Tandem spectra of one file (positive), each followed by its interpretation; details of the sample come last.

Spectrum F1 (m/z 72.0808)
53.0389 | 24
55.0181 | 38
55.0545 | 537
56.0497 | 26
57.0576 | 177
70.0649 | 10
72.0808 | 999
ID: Ion formula C4H10N+; adduct and structure open. Confidence 1.00. Retention time: 207 s.
Peak assignments: 55.0545 C4H7+; 56.0497 C3H6N+; 72.0808 C4H10N+ (precursor)

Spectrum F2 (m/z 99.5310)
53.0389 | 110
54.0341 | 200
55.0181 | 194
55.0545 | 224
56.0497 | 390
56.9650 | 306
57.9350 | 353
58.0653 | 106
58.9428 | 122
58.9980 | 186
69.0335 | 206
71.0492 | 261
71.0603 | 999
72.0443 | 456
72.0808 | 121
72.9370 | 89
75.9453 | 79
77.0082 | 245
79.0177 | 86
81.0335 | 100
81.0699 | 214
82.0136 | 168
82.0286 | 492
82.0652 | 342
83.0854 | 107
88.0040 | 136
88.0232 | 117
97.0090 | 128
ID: No formula scored well. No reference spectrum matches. Retention time: 205 s.

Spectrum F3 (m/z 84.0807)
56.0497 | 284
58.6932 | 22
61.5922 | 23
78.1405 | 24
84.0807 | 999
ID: C5H10N+; most likely C5H9N as [M+H]+. No structure assigned. This scan alone may not settle the call. Confidence 0.91. Retention time: 206 s.
Peak assignments: 56.0497 C3H6N+; 84.0807 C5H10N+ (precursor)
Ranked candidates for C5H9N [M+H]+: Pentanenitrile, CCCCC#N, p=33%; 2-ethyl-3-methyl-2H-azirine, CCC1N=C1C, p=8%; 2-Methylbutyronitrile, CCC(C)C#N, p=4%; something else, p=55%

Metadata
Source: Homo sapiens
Material: plasma
Method: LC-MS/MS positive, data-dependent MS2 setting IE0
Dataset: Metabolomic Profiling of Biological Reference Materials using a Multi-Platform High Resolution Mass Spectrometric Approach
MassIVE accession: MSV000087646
